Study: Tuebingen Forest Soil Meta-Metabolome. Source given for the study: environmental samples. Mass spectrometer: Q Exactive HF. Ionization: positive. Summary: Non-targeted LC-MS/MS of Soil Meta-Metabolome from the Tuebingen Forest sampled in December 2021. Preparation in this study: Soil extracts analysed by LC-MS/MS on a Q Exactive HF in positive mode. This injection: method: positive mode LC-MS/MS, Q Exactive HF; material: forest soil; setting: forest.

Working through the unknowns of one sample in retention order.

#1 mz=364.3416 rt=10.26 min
m/z 89.0601; intensity 999 / m/z 57.0705; intensity 405; label C4H9+ / m/z 151.0966; intensity 342; label C6H15O4+ / m/z 71.0860; intensity 326; label C5H11+ / m/z 85.1014; intensity 222; label C6H13+ / m/z 69.0703; intensity 217; label C5H9+ / m/z 81.0704; intensity 208; label C6H9+ / m/z 95.0859; intensity 189; label C7H11+ / m/z 218.0352; intensity 164 / m/z 83.0859; intensity 152; label C6H11+ / m/z 133.0855; intensity 142 / m/z 109.1011; intensity 135; label C8H13+ / m/z 97.1015; intensity 123; label C7H13+ / m/z 74.0970; intensity 114
Best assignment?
[M+NH4]+ of C20H42O4; a weak lead is 2-[2-(2-tetradecoxyethoxy)ethoxy]ethanol, CCCCCCCCCCCCCCOCCOCCOCCO or something close to it. Likely class: Organooxygen compounds.
Candidates for C20H42O4 [M+NH4]+, with the chance of each: 2-[2-(2-tetradecoxyethoxy)ethoxy]ethanol, CCCCCCCCCCCCCCOCCOCCOCCO (58%); none of these (42%)

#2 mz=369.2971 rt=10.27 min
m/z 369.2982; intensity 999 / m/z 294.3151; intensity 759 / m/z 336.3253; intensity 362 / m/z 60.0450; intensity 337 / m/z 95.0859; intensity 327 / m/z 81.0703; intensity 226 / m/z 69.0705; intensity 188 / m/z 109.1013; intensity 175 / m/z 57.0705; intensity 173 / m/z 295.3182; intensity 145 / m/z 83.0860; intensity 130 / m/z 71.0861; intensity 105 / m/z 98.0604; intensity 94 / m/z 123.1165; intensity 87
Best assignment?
Tentative composition C20H42NaO4+. This ion alone may not settle the call.

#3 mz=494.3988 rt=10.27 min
m/z 74.0969; intensity 999; label C4H12N+ / m/z 89.0601; intensity 136 / m/z 57.0705; intensity 114; label C4H9+ / m/z 133.0860; intensity 63 / m/z 75.1003; intensity 40 / m/z 95.0859; intensity 39 / m/z 133.1012; intensity 38 / m/z 81.0704; intensity 37 / m/z 60.0450; intensity 35 / m/z 227.1428; intensity 30
Identity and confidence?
Tentative composition C33H52NO2+.

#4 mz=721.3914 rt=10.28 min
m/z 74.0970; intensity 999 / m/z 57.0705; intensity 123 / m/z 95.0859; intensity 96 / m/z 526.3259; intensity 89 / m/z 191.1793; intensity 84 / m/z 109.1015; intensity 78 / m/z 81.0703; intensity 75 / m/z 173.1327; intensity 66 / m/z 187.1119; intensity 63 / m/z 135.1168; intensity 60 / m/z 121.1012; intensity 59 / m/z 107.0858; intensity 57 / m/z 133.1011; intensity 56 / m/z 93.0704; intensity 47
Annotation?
Low-mass fragments fit 109.1015 C8H13+, 107.0858 C8H11+, 95.0859 C7H11+, 81.0703 C6H9+.

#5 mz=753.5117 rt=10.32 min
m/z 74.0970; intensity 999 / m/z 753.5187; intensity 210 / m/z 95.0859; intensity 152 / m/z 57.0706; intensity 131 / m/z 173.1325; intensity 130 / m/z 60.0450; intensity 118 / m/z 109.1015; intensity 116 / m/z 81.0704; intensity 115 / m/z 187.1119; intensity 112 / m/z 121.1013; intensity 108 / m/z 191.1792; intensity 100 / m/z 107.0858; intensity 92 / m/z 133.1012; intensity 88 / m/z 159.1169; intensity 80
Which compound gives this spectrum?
Low-mass fragments fit 109.1015 C8H13+, 107.0858 C8H11+, 95.0859 C7H11+, 81.0704 C6H9+.

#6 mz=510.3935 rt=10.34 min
m/z 74.0970; intensity 999 / m/z 89.0601; intensity 290 / m/z 133.0859; intensity 159 / m/z 57.0705; intensity 152; label C4H9+ / m/z 95.0859; intensity 123; label C7H11+ / m/z 81.0704; intensity 105; label C6H9+ / m/z 510.3971; intensity 82; label precursor / m/z 216.9336; intensity 78 / m/z 109.1015; intensity 78; label C8H13+ / m/z 69.0704; intensity 76; label C5H9+ / m/z 60.0450; intensity 70 / m/z 135.1168; intensity 66 / m/z 83.0858; intensity 59; label C6H11+ / m/z 107.0857; intensity 59; label C8H11+
Annotation?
Tentative composition C33H52NO3+.

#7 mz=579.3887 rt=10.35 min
m/z 177.0544; intensity 999; label C10H9O3+ / m/z 74.0970; intensity 379 / m/z 145.0283; intensity 344; label C9H5O2+ / m/z 109.1013; intensity 215; label C8H13+ / m/z 178.0579; intensity 116 / m/z 95.0859; intensity 109; label C7H11+ / m/z 60.0450; intensity 96 / m/z 81.0704; intensity 95; label C6H9+ / m/z 247.1480; intensity 86; label C19H19+ / m/z 93.0702; intensity 77; label C7H9+ / m/z 84.0813; intensity 75 / m/z 69.0705; intensity 75; label C5H9+ / m/z 107.0858; intensity 74; label C8H11+ / m/z 57.0705; intensity 64; label C4H9+
Annotation?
Tentative composition C33H55O8+. This ion alone may not settle the call.

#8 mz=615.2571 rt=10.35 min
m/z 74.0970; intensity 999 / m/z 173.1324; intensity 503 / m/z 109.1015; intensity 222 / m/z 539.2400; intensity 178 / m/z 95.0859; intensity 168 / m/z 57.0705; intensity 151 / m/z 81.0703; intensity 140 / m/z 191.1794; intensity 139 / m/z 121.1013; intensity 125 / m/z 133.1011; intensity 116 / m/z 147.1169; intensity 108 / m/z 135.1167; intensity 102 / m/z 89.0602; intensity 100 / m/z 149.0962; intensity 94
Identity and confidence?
Low-mass fragments fit 149.0962 C10H13O+, 109.1015 C8H13+, 95.0859 C7H11+, 89.0602 C4H9O2+, 81.0703 C6H9+.

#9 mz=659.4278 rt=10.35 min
m/z 74.0970; intensity 999 / m/z 253.1947; intensity 845; label C19H25+ / m/z 659.4267; intensity 806; label precursor / m/z 299.2005; intensity 227; label C20H27O2+ / m/z 257.2259; intensity 217; label C19H29+ / m/z 95.0859; intensity 205; label C7H11+ / m/z 109.1013; intensity 203; label C8H13+ / m/z 211.1480; intensity 202; label C16H19+ / m/z 133.1012; intensity 179 / m/z 173.1325; intensity 168 / m/z 175.1482; intensity 166; label C13H19+ / m/z 60.0451; intensity 163 / m/z 107.0857; intensity 161; label C8H11+ / m/z 81.0704; intensity 157; label C6H9+
What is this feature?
Tentative composition C40H60NaO6+. This ion alone may not settle the call.

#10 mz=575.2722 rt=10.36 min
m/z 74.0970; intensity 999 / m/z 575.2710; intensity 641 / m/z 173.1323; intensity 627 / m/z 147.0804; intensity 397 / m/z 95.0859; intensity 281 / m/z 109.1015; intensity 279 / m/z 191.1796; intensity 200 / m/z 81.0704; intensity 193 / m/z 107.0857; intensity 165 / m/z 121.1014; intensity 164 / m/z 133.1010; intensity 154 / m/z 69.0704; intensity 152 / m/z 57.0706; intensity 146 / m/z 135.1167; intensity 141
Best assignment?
Low-mass fragments fit 109.1015 C8H13+, 107.0857 C8H11+, 95.0859 C7H11+.

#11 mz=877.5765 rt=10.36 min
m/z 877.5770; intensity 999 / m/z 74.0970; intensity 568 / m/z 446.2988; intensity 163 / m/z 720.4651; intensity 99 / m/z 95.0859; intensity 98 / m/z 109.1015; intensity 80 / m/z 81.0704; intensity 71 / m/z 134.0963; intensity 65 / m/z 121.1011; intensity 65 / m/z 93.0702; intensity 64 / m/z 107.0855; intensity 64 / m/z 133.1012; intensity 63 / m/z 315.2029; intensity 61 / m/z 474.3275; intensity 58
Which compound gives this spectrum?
Low-mass fragments fit 134.0963 C9H12N+, 109.1015 C8H13+, 107.0855 C8H11+, 95.0859 C7H11+, 93.0702 C7H9+, 81.0704 C6H9+.

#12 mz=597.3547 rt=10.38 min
m/z 74.0969; intensity 999 / m/z 597.3469; intensity 447 / m/z 95.0858; intensity 230; label C7H11+ / m/z 81.0703; intensity 173; label C6H9+ / m/z 57.0705; intensity 162; label C4H9+ / m/z 177.0544; intensity 161; label C10H9O3+ / m/z 109.1014; intensity 153; label C8H13+ / m/z 173.1322; intensity 132 / m/z 121.1013; intensity 129 / m/z 89.0601; intensity 119 / m/z 191.1791; intensity 117; label C14H23+ / m/z 107.0856; intensity 116; label C8H11+ / m/z 135.1167; intensity 112 / m/z 69.0704; intensity 110; label C5H9+
What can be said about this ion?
Tentative composition C34H54KO6+. This ion alone may not settle the call.

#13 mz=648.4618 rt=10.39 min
m/z 74.0970; intensity 999 / m/z 86.0969; intensity 558 / m/z 72.0814; intensity 188 / m/z 95.0859; intensity 186; label C7H11+ / m/z 191.1794; intensity 186; label C14H23+ / m/z 173.1325; intensity 162 / m/z 109.1015; intensity 159; label C8H13+ / m/z 57.0706; intensity 145; label C4H9+ / m/z 81.0704; intensity 130; label C6H9+ / m/z 107.0858; intensity 113; label C8H11+ / m/z 135.1168; intensity 110 / m/z 121.1014; intensity 110 / m/z 133.1012; intensity 107 / m/z 149.0963; intensity 93; label C10H13O+
What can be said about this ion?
Tentative composition C41H62NO5+.

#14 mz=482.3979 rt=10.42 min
m/z 74.0970; intensity 999; label C4H12N+ / m/z 89.0601; intensity 324 / m/z 57.0705; intensity 147; label C4H9+ / m/z 133.0862; intensity 133 / m/z 83.0860; intensity 84; label C6H11+ / m/z 95.0859; intensity 83; label C7H11+ / m/z 81.0704; intensity 81; label C6H9+ / m/z 69.0705; intensity 70; label C5H9+ / m/z 60.0450; intensity 69; label C2H6NO+ / m/z 109.1014; intensity 68; label C8H13+ / m/z 191.1792; intensity 57; label C14H23+ / m/z 97.1015; intensity 57; label C7H13+ / m/z 99.0444; intensity 53; label C5H7O2+ / m/z 135.1170; intensity 42
Annotation?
Tentative composition C32H52NO2+. This scan alone may not settle the call.

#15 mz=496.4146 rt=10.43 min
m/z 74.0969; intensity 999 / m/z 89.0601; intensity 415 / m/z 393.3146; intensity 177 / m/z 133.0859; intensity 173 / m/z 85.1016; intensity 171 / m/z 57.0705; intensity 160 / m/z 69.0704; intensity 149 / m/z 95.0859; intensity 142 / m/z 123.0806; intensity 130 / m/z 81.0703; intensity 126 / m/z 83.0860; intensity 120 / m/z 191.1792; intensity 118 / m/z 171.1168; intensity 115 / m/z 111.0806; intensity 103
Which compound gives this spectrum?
Low-mass fragments fit 171.1168 C13H15+, 123.0806 C8H11O+, 111.0806 C7H11O+, 95.0859 C7H11+, 89.0601 C4H9O2+, 85.1016 C6H13+, 83.0860 C6H11+, 81.0703 C6H9+.

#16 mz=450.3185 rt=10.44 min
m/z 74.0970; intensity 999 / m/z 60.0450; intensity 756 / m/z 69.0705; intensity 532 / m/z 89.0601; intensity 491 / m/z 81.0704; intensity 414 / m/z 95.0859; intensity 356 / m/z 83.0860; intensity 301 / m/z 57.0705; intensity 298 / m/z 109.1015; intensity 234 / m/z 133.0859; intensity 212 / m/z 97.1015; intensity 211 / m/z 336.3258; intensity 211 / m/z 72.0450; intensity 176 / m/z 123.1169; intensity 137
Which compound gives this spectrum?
Low-mass fragments fit 109.1015 C8H13+, 97.1015 C7H13+, 95.0859 C7H11+, 89.0601 C4H9O2+, 83.0860 C6H11+, 81.0704 C6H9+.

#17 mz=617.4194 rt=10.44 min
m/z 74.0970; intensity 999 / m/z 191.1793; intensity 285; label C14H23+ / m/z 173.1325; intensity 279 / m/z 95.0858; intensity 222; label C7H11+ / m/z 109.1014; intensity 202; label C8H13+ / m/z 121.1012; intensity 157 / m/z 617.4144; intensity 155; label precursor / m/z 81.0704; intensity 150; label C6H9+ / m/z 107.0859; intensity 144; label C8H11+ / m/z 133.1013; intensity 131 / m/z 135.1168; intensity 126 / m/z 57.0705; intensity 120; label C4H9+ / m/z 123.1172; intensity 113 / m/z 69.0705; intensity 108; label C5H9+
Which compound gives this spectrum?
Tentative composition C40H57O5+. This spectrum alone may not be enough to confirm it.

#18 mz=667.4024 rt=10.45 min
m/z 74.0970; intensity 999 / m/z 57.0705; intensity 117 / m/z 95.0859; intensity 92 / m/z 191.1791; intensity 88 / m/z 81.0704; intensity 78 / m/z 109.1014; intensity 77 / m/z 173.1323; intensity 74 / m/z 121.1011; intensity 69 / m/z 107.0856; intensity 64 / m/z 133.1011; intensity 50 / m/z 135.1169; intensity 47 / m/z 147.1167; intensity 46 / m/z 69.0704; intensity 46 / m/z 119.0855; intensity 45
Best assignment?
Low-mass fragments fit 109.1014 C8H13+, 107.0856 C8H11+, 95.0859 C7H11+, 81.0704 C6H9+.

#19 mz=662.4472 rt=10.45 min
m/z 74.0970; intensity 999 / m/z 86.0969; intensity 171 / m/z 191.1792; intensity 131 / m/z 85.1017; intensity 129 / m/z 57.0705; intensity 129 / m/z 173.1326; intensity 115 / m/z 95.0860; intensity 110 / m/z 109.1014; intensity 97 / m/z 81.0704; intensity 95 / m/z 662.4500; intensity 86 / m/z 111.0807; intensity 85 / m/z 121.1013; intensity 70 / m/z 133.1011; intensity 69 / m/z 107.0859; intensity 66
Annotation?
Low-mass fragments fit 111.0807 C7H11O+, 109.1014 C8H13+, 107.0859 C8H11+, 95.0860 C7H11+, 86.0969 C5H12N+, 85.1017 C6H13+, 81.0704 C6H9+.

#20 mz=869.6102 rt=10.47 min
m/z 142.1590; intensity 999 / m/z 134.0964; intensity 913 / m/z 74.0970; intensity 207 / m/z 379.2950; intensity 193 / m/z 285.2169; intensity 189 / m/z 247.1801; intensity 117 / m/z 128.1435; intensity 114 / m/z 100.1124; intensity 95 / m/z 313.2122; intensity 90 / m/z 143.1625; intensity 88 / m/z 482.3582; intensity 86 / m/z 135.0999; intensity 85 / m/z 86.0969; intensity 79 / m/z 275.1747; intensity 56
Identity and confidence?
Low-mass fragments fit 142.1590 C9H20N+, 134.0964 C9H12N+, 128.1435 C8H18N+, 100.1124 C6H14N+, 86.0969 C5H12N+.

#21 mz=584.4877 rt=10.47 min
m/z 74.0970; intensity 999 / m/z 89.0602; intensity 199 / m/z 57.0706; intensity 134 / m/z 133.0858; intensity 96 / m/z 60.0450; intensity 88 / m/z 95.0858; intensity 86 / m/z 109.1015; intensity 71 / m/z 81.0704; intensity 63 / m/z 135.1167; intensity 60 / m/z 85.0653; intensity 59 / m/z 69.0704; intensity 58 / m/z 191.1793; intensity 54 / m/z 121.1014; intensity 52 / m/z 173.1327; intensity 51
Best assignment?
Low-mass fragments fit 109.1015 C8H13+, 95.0858 C7H11+, 89.0602 C4H9O2+, 85.0653 C5H9O+, 81.0704 C6H9+.

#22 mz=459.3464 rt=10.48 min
m/z 459.3460; intensity 999; label precursor / m/z 74.0970; intensity 585 / m/z 95.0860; intensity 256; label C7H11+ / m/z 69.0704; intensity 203; label C5H9+ / m/z 81.0704; intensity 168; label C6H9+ / m/z 57.0706; intensity 163; label C4H9+ / m/z 133.1011; intensity 135 / m/z 109.1014; intensity 129; label C8H13+ / m/z 147.1167; intensity 128 / m/z 71.0861; intensity 122; label C5H11+ / m/z 135.1164; intensity 119 / m/z 93.0703; intensity 109; label C7H9+ / m/z 83.0860; intensity 107; label C6H11+ / m/z 107.0859; intensity 104; label C8H11+
Annotation?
Ion formula C29H47O4+; adduct and structure open.

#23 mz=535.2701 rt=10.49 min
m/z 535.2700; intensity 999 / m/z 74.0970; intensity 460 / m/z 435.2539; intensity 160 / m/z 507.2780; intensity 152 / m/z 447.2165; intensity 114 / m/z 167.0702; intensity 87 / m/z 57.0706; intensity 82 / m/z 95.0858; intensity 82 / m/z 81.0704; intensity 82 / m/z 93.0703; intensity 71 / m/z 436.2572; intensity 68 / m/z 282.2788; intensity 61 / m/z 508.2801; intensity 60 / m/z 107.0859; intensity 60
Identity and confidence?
Low-mass fragments fit 167.0702 C9H11O3+, 107.0859 C8H11+, 95.0858 C7H11+, 93.0703 C7H9+.

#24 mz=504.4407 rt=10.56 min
m/z 74.0970; intensity 999 / m/z 69.0705; intensity 212; label C5H9+ / m/z 57.0705; intensity 171; label C4H9+ / m/z 83.0860; intensity 142; label C6H11+ / m/z 199.1480; intensity 103; label C15H19+ / m/z 95.0860; intensity 100; label C7H11+ / m/z 81.0703; intensity 95; label C6H9+ / m/z 393.3138; intensity 86 / m/z 157.1013; intensity 83; label C12H13+ / m/z 109.1014; intensity 73; label C8H13+ / m/z 171.1169; intensity 73; label C13H15+ / m/z 197.1323; intensity 59; label C15H17+ / m/z 121.1012; intensity 53 / m/z 177.0542; intensity 49; label C10H9O3+
Identity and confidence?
Tentative composition C32H58NO3+.

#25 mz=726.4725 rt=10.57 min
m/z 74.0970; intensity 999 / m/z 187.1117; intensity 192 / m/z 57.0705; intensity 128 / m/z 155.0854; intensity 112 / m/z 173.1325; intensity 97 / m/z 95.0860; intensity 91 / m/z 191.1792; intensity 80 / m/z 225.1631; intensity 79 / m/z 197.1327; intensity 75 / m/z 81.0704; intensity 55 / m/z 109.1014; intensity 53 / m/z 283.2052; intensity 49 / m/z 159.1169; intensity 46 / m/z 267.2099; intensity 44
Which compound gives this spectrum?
Low-mass fragments fit 155.0854 C12H11+, 109.1014 C8H13+, 95.0860 C7H11+.

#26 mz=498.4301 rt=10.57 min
m/z 74.0970; intensity 999; label C4H12N+ / m/z 425.3409; intensity 613; label C29H45O2+ loss of C4H11N / m/z 426.3444; intensity 212 / m/z 57.0706; intensity 104; label C4H9+ / m/z 81.0704; intensity 46; label C6H9+ / m/z 407.3307; intensity 43 / m/z 75.1003; intensity 41 / m/z 267.1739; intensity 37 / m/z 427.3484; intensity 35
Annotation?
Ion formula C33H56NO2+; adduct and structure open. This scan alone may not settle the call.

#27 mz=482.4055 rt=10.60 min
m/z 74.0970; intensity 999 / m/z 89.0601; intensity 735 / m/z 133.0859; intensity 336 / m/z 411.3260; intensity 157 / m/z 57.0706; intensity 121; label C4H9+ / m/z 216.9619; intensity 109 / m/z 283.1743; intensity 87; label C12H27O7+ loss of C13H29N / m/z 177.1120; intensity 78 / m/z 95.0858; intensity 75; label C7H11+ / m/z 191.1790; intensity 63; label C14H23+ / m/z 81.0705; intensity 59; label C6H9+ / m/z 109.1011; intensity 55; label C8H13+ / m/z 69.0703; intensity 47; label C5H9+ / m/z 121.1012; intensity 44
What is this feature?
Ion formula C25H56NO7+; adduct and structure open. Likely class: Organooxygen compounds. This scan alone may not settle the call.

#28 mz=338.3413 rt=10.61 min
m/z 60.0450; intensity 999; label C2H6NO+ / m/z 57.0705; intensity 777; label C4H9+ / m/z 296.3309; intensity 717; label C20H42N+ loss of C2H2O / m/z 71.0861; intensity 698; label C5H11+ / m/z 83.0860; intensity 621; label C6H11+ / m/z 69.0705; intensity 536; label C5H9+ / m/z 97.1015; intensity 469; label C7H13+ / m/z 338.3412; intensity 397; label precursor / m/z 85.1017; intensity 393; label C6H13+ / m/z 111.1170; intensity 261; label C8H15+ / m/z 55.0549; intensity 232; label C4H7+ / m/z 297.3342; intensity 181 / m/z 125.1326; intensity 103; label C9H17+ / m/z 99.1172; intensity 54; label C7H15+
Identity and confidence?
Likely formula C22H43NO ([M+H]+, ion C22H44NO+).
Candidates for C22H43NO [M+H]+, with the chance of each: N-[(E,7R,11R)-3,7,11,15-tetramethylhexadec-2-enyl]acetamide, CC(=O)NCC=C(C)CCCC(C)CCCC(C)CCCC(C)C (28%); CCCCCCCCC=CCCCCCCCCCCNC(C)=O (in silico) (8%); none of these (64%)

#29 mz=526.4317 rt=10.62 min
m/z 74.0970; intensity 999 / m/z 89.0602; intensity 681 / m/z 133.0860; intensity 338 / m/z 57.0706; intensity 139; label C4H9+ / m/z 177.1121; intensity 76 / m/z 95.0858; intensity 67; label C7H11+ / m/z 191.1790; intensity 51; label C14H23+ / m/z 109.1012; intensity 50; label C8H13+ / m/z 81.0702; intensity 45; label C6H9+ / m/z 327.1990; intensity 42 / m/z 60.0449; intensity 41 / m/z 75.1003; intensity 39 / m/z 134.0889; intensity 38 / m/z 69.0702; intensity 37
Annotation?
Tentative composition C27H60NO8+.
